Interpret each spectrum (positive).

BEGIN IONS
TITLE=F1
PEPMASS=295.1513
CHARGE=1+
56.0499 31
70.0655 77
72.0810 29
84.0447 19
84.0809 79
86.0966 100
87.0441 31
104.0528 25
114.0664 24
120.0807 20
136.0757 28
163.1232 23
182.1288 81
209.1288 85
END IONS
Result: Low-mass fragments fit 163.1232 C10H15N2+, 136.0757 C8H10NO+, 120.0807 C8H10N+, 87.0441 C4H7O2+, 86.0966 C5H12N+, 84.0809 C5H10N+, 84.0447 C4H6NO+, 72.0810 C4H10N+, 70.0655 C4H8N+, 56.0499 C3H6N+. Commonly read as 136.0757 (tyrosine immonium), 120.0807 (phenylalanine immonium), 86.0966 (leucine or isoleucine immonium), though other structures fit. Candidate ion formulas, none certain: C12H19N6O3+ 0.23. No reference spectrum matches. Elutes at 148 s.

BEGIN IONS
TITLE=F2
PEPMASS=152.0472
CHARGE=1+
58.0656 28 C3H8N+ (C3H3KO lost)
59.0735 40
88.0044 3
88.0235 5
89.0599 6
100.0245 8
105.0033 7
111.9684 8
124.0759 3
128.0194 19
129.0207 7
140.0364 4
149.0419 6
152.0474 100 C6H11KNO+ (precursor)
END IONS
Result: Ion formula probably C6H11KNO+. Another ion of the same compound would help confirm this. Elutes at 148 s.

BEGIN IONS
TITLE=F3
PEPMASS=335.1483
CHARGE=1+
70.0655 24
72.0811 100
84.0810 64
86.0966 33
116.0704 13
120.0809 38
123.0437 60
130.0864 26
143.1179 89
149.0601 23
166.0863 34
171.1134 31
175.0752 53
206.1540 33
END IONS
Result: Low-mass fragments fit 143.1179 C7H15N2O+, 130.0864 C6H12NO2+, 120.0809 C8H10N+, 116.0704 C5H10NO2+, 86.0966 C5H12N+, 84.0810 C5H10N+, 72.0811 C4H10N+, 70.0655 C4H8N+. Commonly read as 120.0809 (phenylalanine immonium), 86.0966 (leucine or isoleucine immonium), 84.0810 (lysine or pipecolate immonium), though other structures fit. No formula scored well. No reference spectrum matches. Elutes at 148 s.
